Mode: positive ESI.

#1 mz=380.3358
57.0697:22[C4H9+] 59.0490:14[C3H7O+] 71.0853:21[C5H11+] 73.0283:6[C3H5O2+] 73.0647:6[C4H9O+] 74.0962:5 85.1009:27[C6H13+] 87.0439:6[C4H7O2+] 89.0594:100 101.0595:19[C5H9O2+] 107.0700:7[C4H11O3+] 115.0748:4[C6H11O2+] 133.0856:44 151.0961:4[C6H15O4+] 177.1117:10 195.1221:46[C8H19O5+ (loss of C12H27N)] 335.2783:21[C18H39O5+ (loss of C2H7N)] 362.1991:9
Result: [M+NH4]+ of C20H42O5; probably 3,6,9,12-Tetraoxatetracosan-1-ol, CCCCCCCCCCCCOCCOCCOCCOCCO or a near isomer. Class: Organooxygen compounds. Retention 17.1 min.
Ranked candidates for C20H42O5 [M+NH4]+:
- 0.78 3,6,9,12-Tetraoxatetracosan-1-ol, CCCCCCCCCCCCOCCOCCOCCOCCO
- 0.05 2-[2-[2-[2-(5-methylundecoxy)ethoxy]ethoxy]ethoxy]ethanol, CCCCCCC(C)CCCCOCCOCCOCCOCCO
- 0.17 not listed

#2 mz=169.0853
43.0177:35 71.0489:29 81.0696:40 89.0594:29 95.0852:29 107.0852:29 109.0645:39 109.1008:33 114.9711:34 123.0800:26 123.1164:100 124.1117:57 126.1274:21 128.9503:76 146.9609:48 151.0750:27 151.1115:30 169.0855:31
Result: Likely formula C9H12O3 ([M+H]+, ion C9H13O3+). Retention 17.2 min.

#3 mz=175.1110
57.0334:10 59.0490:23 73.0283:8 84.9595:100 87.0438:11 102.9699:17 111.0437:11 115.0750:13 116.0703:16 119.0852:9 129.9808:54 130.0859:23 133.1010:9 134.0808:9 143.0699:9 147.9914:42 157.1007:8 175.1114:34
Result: Composition C12H15O+; not identified further. Possibly formed in the source. Some main peaks are unassigned, so the spectrum may be mixed. Retention 17.1 min.

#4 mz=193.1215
46.0650:60 57.0334:10[C3H5O+ (loss of C9H12O)] 57.0697:17[C4H9+ (loss of C8H8O2)] 59.0490:100[C3H7O+ (loss of C9H10O)] 73.0282:11[C3H5O2+ (loss of C9H12)] 87.0438:11[C4H7O2+ (loss of C8H10)] 95.0852:9[C7H11+ (loss of C5H6O2)] 107.0851:11[C8H11+ (loss of C4H6O2)] 109.0644:8[C7H9O+ (loss of C5H8O)] 119.0853:10[C9H11+ (loss of C3H6O2)] 133.1009:21 135.1164:23[C10H15+ (loss of C2H2O2)] 137.0597:9[C8H9O2+ (loss of C4H8)] 147.1165:16[C11H15+ (loss of CH2O2)] 167.0552:13 175.1112:15[C12H15O+ (loss of H2O)] 175.1475:18 193.1218:65[C12H17O2+ precursor]
Result: Likely formula C12H16O2 ([M+H]+, ion C12H17O2+). Retention 17.2 min.

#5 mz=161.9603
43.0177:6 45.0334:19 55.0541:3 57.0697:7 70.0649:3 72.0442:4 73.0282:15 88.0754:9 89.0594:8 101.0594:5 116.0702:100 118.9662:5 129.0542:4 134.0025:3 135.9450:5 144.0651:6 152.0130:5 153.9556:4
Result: No annotation. Retention 17.1 min.

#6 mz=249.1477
57.0697:24[C4H9+ (loss of C11H12O3)] 59.0490:98[C3H7O+ (loss of C12H14O2)] 97.0646:22[C6H9O+ (loss of C9H12O2)] 101.0593:30[C5H9O2+ (loss of C10H12O)] 115.0750:41[C6H11O2+ (loss of C9H10O)] 123.0802:17[C8H11O+ (loss of C7H10O2)] 144.9942:22 161.0957:73[C11H13O+ (loss of C4H8O2)] 173.9972:17 176.9715:20 189.1270:20[C13H17O+ (loss of C2H4O2)] 193.1222:42[C12H17O2+ (loss of C3H4O)] 203.1428:25[C14H19O+ (loss of CH2O2)] 221.0465:100 225.8853:30 226.9223:90 231.1375:33[C15H19O2+ (loss of H2O)] 249.1481:41[C15H21O3+ precursor]
Result: Likely formula C15H20O3 ([M+H]+, ion C15H21O3+). Retention 17.2 min.

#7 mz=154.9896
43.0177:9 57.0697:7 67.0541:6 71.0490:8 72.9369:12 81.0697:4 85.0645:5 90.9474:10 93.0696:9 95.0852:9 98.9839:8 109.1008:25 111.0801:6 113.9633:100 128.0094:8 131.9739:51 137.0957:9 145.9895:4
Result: Likely iron adduct ion: FeC4H7N2O+. Retention 17.1 min.

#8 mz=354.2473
59.0490:18[C3H7O+] 60.0442:30 73.0283:13[C3H5O2+] 81.0697:9[C6H9+] 87.0438:16[C4H7O2+] 88.0389:14 95.0852:13[C7H11+] 102.0547:9 106.0495:100 120.0652:35 121.1009:15[C9H13+] 133.1007:14 135.1166:11[C10H15+] 175.1478:11[C13H19+ (loss of C3H17NO7)] 215.1792:24 251.1999:29 311.2683:9 338.2316:28
Result: Best ion formula, uncertain: C16H36NO7+. A better scan would help confirm this. Retention 17.1 min.

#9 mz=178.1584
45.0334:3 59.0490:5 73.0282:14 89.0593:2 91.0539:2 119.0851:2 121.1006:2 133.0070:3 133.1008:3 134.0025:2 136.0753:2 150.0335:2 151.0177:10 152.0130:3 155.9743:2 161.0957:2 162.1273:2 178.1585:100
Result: Likely formula C12H19N ([M+H]+, ion C12H20N+). Retention 17.3 min.

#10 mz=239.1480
57.0697:9[C4H9+ (loss of C6H14O6)] 59.0490:24[C3H7O+ (loss of C7H16O5)] 73.0282:44[C3H5O2+ (loss of C7H18O4)] 87.0437:13[C4H7O2+ (loss of C6H16O4)] 89.0594:100[C4H9O2+ (loss of C6H14O4)] 95.0852:9[C7H11+ (loss of C3H12O6)] 107.0698:8[C4H11O3+ (loss of C6H12O3)] 107.0851:6[C8H11+ (loss of C2H12O6)] 109.1008:9[C8H13+ (loss of C2H10O6)] 117.9582:11 123.0800:7[C8H11O+ (loss of C2H12O5)] 133.0855:46 133.1006:6 135.9689:7 151.0959:6[C6H15O4+ (loss of C4H8O2)] 177.1117:7[C8H17O4+ (loss of C2H6O2)] 195.1221:62[C8H19O5+ (loss of C2H4O)] 221.1529:9
Result: [M+H]+ of C10H22O6; a weak lead is pentaethylene glycol, OCCOCCOCCOCCOCCO or something close to it. Class: Organooxygen compounds. Retention 17.3 min.
Ranked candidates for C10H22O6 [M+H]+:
- 0.42 pentaethylene glycol, OCCOCCOCCOCCOCCO
- 0.58 not listed

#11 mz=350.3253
57.0697:15[C4H9+] 59.0490:13[C3H7O+] 69.0698:2 71.0853:12[C5H11+] 73.0282:5[C3H5O2+] 85.1009:8[C6H13+] 87.0438:16[C4H7O2+] 89.0594:22 95.0854:2 101.0594:100[C5H9O2+] 109.1005:2 113.1320:2 133.0854:7 151.0960:23[C6H15O4+ (loss of C13H29N)] 199.1689:4 200.1721:2 227.2000:54 228.2033:6
Result: Likely formula C19H40O4 ([M+NH4]+, ion C19H44NO4+). Retention 17.1 min.
Ranked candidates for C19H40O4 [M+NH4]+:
- 0.45 2-[2-(2-tridecoxyethoxy)ethoxy]ethanol, CCCCCCCCCCCCCOCCOCCOCCO
- 0.05 2-[2-[2-(11-methyldodecoxy)ethoxy]ethoxy]ethanol, CC(C)CCCCCCCCCCOCCOCCOCCO
- 0.50 not listed

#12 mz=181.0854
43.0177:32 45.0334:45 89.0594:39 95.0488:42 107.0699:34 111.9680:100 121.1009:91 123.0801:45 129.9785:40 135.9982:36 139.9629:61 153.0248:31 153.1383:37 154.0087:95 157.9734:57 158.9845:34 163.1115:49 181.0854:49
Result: Likely formula C10H12O3 ([M+H]+, ion C10H13O3+). Retention 17.2 min.

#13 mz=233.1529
57.0697:24[C4H9+ (loss of C11H12O2)] 59.0490:28[C3H7O+ (loss of C12H14O)] 71.0489:18[C4H7O+ (loss of C11H14O)] 81.0696:17[C6H9+ (loss of C9H12O2)] 145.1009:40[C11H13+ (loss of C4H8O2)] 157.1008:19[C12H13+ (loss of C3H8O2)] 159.0801:21[C11H11O+ (loss of C4H10O)] 173.0806:23 173.0956:24[C12H13O+ (loss of C3H8O)] 173.1322:21[C13H17+ (loss of C2H4O2)] 175.1114:30[C12H15O+ (loss of C3H6O)] 187.1472:19[C14H19+ (loss of CH2O2)] 194.9401:20 205.0741:34 210.9508:25 215.1424:53[C15H19O+ (loss of H2O)] 217.1066:63 233.1535:100[C15H21O2+ precursor]
Result: Composition C15H21O2+; not identified further. Retention 17.1 min.

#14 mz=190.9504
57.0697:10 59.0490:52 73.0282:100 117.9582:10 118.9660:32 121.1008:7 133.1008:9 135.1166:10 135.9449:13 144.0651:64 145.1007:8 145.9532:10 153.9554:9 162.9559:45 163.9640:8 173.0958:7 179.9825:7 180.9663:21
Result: Precursor loses CO to 162.9559. Retention 17.2 min.

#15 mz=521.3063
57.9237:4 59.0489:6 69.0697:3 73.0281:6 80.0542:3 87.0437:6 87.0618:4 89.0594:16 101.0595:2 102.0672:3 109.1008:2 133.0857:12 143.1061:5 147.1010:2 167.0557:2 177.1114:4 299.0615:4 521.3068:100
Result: Fragments with one fitting formula: 167.0557 C6H7N4O2+, 147.1010 C7H15O3+, 143.1061 C8H15O2+, 109.1008 C8H13+, 101.0595 C5H9O2+, 89.0594 C4H9O2+, 87.0437 C4H7O2+, 73.0281 C3H5O2+, 69.0697 C5H9+, 59.0489 C3H7O+. Commonly read as 89.0594 (polyethylene glycol unit), though other structures fit. Retention 17.3 min.

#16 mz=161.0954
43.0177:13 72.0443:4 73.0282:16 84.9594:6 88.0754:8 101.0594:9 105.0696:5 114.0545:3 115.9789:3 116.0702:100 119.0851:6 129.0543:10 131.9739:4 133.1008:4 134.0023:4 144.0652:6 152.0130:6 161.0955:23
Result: Composition C11H13O+; not identified further. Another ion of the same compound would help confirm this. Some main peaks are unassigned, so the spectrum may be mixed. Retention 17.3 min.

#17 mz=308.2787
57.0333:7[C3H5O+] 57.0697:12[C4H9+] 59.0490:100[C3H7O+] 71.0853:14[C5H11+] 73.0282:18[C3H5O2+] 85.1009:11[C6H13+] 87.0438:9[C4H7O2+] 89.0594:47 101.0594:19[C5H9O2+] 107.0701:5[C4H11O3+] 115.0751:4[C6H11O2+ (loss of C10H27NO2)] 117.0906:14[C6H13O2+ (loss of C10H25NO2)] 133.0856:13 151.0961:26[C6H15O4+ (loss of C10H23N)] 201.8640:16 219.8746:17 226.8929:3 252.8726:4
Result: [M+NH4]+ of C16H34O4; a weak lead is 2-[2-(2-decoxyethoxy)ethoxy]ethanol, CCCCCCCCCCOCCOCCOCCO or something close to it. Class: Organooxygen compounds. Retention 17.2 min.
Ranked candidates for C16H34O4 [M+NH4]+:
- 0.14 2-[2-(2-decoxyethoxy)ethoxy]ethanol, CCCCCCCCCCOCCOCCOCCO
- 0.86 not listed

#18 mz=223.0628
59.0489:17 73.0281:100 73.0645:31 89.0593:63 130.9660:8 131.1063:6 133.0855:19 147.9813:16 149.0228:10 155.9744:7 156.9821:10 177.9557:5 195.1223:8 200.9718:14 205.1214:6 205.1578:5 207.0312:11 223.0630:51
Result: Fragments with one fitting formula: 131.1063 C7H15O2+, 89.0593 C4H9O2+, 73.0645 C4H9O+, 73.0281 C3H5O2+, 59.0489 C3H7O+. Commonly read as 89.0593 (polyethylene glycol unit), though other structures fit. Retention 17.1 min.

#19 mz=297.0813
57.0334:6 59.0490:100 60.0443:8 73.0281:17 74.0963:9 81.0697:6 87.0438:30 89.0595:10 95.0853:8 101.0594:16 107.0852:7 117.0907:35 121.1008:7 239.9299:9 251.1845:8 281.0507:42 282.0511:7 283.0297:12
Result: Fragments with one fitting formula: 101.0594 C5H9O2+, 95.0853 C7H11+, 89.0595 C4H9O2+, 87.0438 C4H7O2+, 81.0697 C6H9+, 74.0963 C4H12N+, 73.0281 C3H5O2+, 60.0443 C2H6NO+, 59.0490 C3H7O+, 57.0334 C3H5O+. Retention 17.1 min.

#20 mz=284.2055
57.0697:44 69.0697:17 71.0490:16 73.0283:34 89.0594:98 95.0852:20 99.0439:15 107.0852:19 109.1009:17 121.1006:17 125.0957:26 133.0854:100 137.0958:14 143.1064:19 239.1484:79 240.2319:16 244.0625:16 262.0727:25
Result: Precursor loses C2H7N to 239.1484. Fragments with one fitting formula: 137.0958 C9H13O+, 125.0957 C8H13O+, 121.1006 C9H13+, 109.1009 C8H13+, 107.0852 C8H11+, 95.0852 C7H11+, 73.0283 C3H5O2+, 71.0490 C4H7O+, 69.0697 C5H9+, 57.0697 C4H9+. Retention 17.3 min.

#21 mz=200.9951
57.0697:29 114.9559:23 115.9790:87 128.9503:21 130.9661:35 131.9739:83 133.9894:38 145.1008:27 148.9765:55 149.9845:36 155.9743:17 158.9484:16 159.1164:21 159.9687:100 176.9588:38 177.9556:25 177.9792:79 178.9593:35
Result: Likely inorganic or metal-containing ion. Retention 17.2 min.

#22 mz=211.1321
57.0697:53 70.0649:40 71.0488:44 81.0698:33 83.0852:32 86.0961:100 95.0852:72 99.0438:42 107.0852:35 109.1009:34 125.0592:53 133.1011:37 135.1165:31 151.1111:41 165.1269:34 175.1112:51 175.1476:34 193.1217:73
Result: Precursor loses H2O to 193.1217, 2 H2O to 175.1112, CH2O2 to 165.1269, C2H4O2 to 151.1111. Fragments with one fitting formula: 165.1269 C11H17O+, 151.1111 C10H15O+, 135.1165 C10H15+, 125.0592 C7H9O2+, 109.1009 C8H13+, 107.0852 C8H11+, 99.0438 C5H7O2+, 95.0852 C7H11+, 86.0961 C5H12N+, 83.0852 C6H11+, 81.0698 C6H9+, 71.0488 C4H7O+, 57.0697 C4H9+. Commonly read as 86.0961 (leucine or isoleucine immonium), though other structures fit. Retention 17.2 min.

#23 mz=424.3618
57.0333:19[C3H5O+] 59.0489:100[C3H7O+] 69.0696:18[C5H9+] 73.0644:8[C4H9O+] 81.0696:24[C6H9+] 83.0852:11[C6H11+] 85.0645:24[C5H9O+] 87.0436:10[C4H7O2+] 89.0592:12 99.0800:94[C6H11O+] 101.0593:9[C5H9O2+] 115.0751:13[C6H11O2+] 117.0905:35[C6H13O2+] 133.0856:8 143.1061:18[C8H15O2+] 155.1062:13[C9H15O2+] 157.1217:29[C9H17O2+] 175.1327:10[C9H19O3+]
Result: Likely formula C22H46O6 ([M+NH4]+, ion C22H50NO6+). Retention 17.3 min.

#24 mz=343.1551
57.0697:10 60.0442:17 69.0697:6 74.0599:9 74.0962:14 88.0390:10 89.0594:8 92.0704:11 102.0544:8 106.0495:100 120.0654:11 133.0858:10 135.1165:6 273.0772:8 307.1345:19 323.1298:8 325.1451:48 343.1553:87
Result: Precursor loses H2O to 325.1451, 2 H2O to 307.1345. Fragments with one fitting formula: 135.1165 C10H15+, 120.0654 C4H10NO3+, 106.0495 C3H8NO3+, 102.0544 C4H8NO2+, 92.0704 C3H10NO2+, 89.0594 C4H9O2+, 88.0390 C3H6NO2+, 74.0962 C4H12N+, 74.0599 C3H8NO+, 69.0697 C5H9+, 60.0442 C2H6NO+, 57.0697 C4H9+. Retention 17.1 min.

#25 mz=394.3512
57.0697:19[C4H9+] 59.0490:34[C3H7O+] 71.0852:14[C5H11+] 74.0962:42 85.1009:16[C6H13+] 87.0438:100[C4H7O2+] 89.0594:46 101.0593:12[C5H9O2+] 133.0857:26 174.8011:6 195.1217:35[C8H19O5+ (loss of C13H29N)] 199.1686:15[C12H23O2+ (loss of C9H25NO3)] 227.2001:71 228.2033:8 320.1885:8 332.1887:15 349.2934:9[C19H41O5+ (loss of C2H7N)] 364.1788:9
Result: Best ion formula, uncertain: C21H48NO5+. Retention 17.4 min.

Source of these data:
Organism: Archangium primigenium
Mass spectrometer: Orbitrap Fusion
This injection: method: Orbitrap Fusion
Dataset: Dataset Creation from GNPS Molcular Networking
